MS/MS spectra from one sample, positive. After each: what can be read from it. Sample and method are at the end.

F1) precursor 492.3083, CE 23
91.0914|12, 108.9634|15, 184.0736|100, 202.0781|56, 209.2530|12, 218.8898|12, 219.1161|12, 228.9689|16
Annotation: Probably LPC 16:2, C24H46NO7P, as [M+H]+. Eluted at 188 s.
Peak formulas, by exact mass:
m/z 184.0736 C5H15NO4P+
m/z 219.1161 C17H15+

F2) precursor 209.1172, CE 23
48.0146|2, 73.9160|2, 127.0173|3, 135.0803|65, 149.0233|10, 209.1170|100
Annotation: Ion C12H17O3+, likely [M+H]+ of C12H16O3; structure open. Eluted at 190 s.
Peak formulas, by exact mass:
m/z 135.0803 C9H11O+
m/z 209.1170 precursor

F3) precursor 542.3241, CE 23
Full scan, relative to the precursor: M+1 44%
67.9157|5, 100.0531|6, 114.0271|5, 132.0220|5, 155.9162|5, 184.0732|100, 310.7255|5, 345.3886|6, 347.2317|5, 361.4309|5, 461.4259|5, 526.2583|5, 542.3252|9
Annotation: A weak lead: LPC 20:5, C28H48NO7P, [M+H]+. Eluted at 189 s.
Peak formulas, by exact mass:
m/z 184.0732 C5H15NO4P+
m/z 542.3252 precursor

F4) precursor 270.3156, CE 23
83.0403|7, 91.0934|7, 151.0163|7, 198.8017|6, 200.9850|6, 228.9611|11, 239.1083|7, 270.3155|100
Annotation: Ion formula probably C18H40N+. Eluted at 189 s.

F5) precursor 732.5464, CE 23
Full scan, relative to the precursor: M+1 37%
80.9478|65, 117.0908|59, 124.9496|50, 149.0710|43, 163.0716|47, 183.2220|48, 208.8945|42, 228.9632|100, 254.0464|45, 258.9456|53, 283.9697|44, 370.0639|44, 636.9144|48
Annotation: Ion formula probably C36H78NO13+. This scan alone may not settle the call. Much of the strong signal is not assigned to this ion. Eluted at 183 s.

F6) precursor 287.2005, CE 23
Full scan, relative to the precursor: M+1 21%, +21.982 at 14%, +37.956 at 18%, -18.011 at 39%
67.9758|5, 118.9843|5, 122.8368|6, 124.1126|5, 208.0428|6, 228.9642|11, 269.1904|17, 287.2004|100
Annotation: Ion formula probably C19H27O2+. Eluted at 185 s.

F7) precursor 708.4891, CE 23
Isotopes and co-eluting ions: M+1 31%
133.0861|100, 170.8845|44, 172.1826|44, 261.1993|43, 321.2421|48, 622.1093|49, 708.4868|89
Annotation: Ion C36H70NO12+, likely [M+NH4]+ of C36H66O12; structure open. This scan alone may not settle the call. Eluted at 185 s.
Ranked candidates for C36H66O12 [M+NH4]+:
Octoxynol-11, CC(C)(C)CC(C)(C)c1ccc(OCCOCCOCCOCCOCCOCCOCCOCCOCCOCCOCCO)cc1 (46%)
CCCCCCCCc1ccc(OCCOCCOCCOCCOCCOCCOCCOCCOCCOCCOCCO)cc1 (10%)
something else (44%)
Peak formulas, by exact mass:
m/z 133.0861 C6H13O3+
m/z 321.2421 C20H33O3+
m/z 708.4868 precursor

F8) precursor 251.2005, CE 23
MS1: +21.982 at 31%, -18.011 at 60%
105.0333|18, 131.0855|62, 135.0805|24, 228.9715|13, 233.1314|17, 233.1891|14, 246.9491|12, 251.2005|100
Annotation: Ion formula probably C16H27O2+. Eluted at 189 s.
Peak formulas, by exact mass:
m/z 105.0333 C7H5O+
m/z 131.0855 C10H11+
m/z 135.0805 C9H11O+
m/z 233.1891 C16H25O+
m/z 251.2005 precursor

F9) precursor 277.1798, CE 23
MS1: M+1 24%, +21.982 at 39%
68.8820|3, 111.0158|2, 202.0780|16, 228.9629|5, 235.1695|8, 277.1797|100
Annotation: Ion formula probably C17H25O3+. Eluted at 187 s.

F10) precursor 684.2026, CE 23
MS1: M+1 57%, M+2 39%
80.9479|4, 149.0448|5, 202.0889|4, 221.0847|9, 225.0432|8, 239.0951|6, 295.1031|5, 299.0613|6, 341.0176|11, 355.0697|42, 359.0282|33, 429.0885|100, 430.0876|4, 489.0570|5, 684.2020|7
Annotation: Reads as siloxane background ion. Eluted at 183 s.

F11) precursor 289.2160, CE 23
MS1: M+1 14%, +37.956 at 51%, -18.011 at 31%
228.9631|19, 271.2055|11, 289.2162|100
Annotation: Ion formula probably C19H29O2+. This scan alone may not settle the call. Eluted at 186 s.

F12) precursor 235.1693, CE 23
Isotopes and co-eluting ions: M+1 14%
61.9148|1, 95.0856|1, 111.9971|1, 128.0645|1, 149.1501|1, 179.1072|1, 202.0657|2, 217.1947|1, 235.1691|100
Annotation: Ion formula probably C15H23O2+. Eluted at 190 s.

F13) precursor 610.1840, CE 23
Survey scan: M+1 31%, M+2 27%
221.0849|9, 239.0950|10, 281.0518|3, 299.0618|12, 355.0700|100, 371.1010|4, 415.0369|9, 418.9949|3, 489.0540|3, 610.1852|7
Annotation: Reads as siloxane background ion. Eluted at 190 s.

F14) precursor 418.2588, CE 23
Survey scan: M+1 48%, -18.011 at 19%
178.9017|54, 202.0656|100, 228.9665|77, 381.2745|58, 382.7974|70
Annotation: Ion formula probably C24H36NO5+. Much of the strong signal is not assigned to this ion. Eluted at 185 s.

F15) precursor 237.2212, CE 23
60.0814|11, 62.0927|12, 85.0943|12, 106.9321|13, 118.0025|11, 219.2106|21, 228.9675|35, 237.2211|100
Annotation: Ion formula probably C16H29O+. This scan alone may not settle the call. The spectrum may be mixed. Eluted at 185 s.

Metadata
Organism: Homo sapiens
Acquired on: Thermo Orbitrap Exploris 240
Preparation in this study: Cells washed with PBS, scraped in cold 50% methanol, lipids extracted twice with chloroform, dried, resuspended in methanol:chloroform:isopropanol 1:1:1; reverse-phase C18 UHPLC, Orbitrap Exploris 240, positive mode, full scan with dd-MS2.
Study design: Human fibroblasts were infected with HCMV or mock-infected and fed a deuterium-labeled LPC(17:0) tracer or ethanol vehicle. Lipids were extracted at 24, 48 and 72 hours post infection to measure PC synthesis via the Lands cycle.
Material: cultured fibroblast cells
Time: 48 hours post infection
Treatment: HCMV infection (TB40/E-GFP)
Strain: HFF-hTERT fibroblasts
Dataset: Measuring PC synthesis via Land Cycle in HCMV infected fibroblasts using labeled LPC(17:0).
